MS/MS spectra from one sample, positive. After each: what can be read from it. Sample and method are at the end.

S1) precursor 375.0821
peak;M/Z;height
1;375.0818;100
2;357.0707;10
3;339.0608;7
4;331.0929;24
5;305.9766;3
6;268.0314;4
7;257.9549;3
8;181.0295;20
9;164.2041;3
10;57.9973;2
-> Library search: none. No confident formula. Neutral losses: H2O to 357.0707, 2 H2O to 339.0608, CO2 to 331.0929. Elutes at 3.4 min.

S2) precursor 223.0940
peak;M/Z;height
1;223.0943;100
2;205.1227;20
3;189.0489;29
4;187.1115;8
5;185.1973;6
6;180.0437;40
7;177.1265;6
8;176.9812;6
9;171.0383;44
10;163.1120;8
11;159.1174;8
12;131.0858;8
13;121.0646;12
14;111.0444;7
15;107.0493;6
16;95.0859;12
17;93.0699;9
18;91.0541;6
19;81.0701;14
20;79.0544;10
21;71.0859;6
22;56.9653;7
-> Ion formula probably C10H16NaO4+. Elutes at 3.4 min.

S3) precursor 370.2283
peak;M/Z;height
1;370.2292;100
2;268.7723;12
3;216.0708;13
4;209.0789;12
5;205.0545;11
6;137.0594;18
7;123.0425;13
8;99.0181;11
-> Ion formula probably C18H34NaO6+. The selected precursor is its M+1 isotope peak. Elutes at 3.5 min.

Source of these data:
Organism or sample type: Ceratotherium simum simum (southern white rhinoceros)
MS platform: Q Exactive
Sex: female
Extract: methanol-water (1:1)
Latitude and longitude as deposited: 32.88 N, 117.23 W
Health: healthy
Setting: zoo
Material: feces
Method: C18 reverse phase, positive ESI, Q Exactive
Data set: SD Zoo - Rhino fecal samples 2019
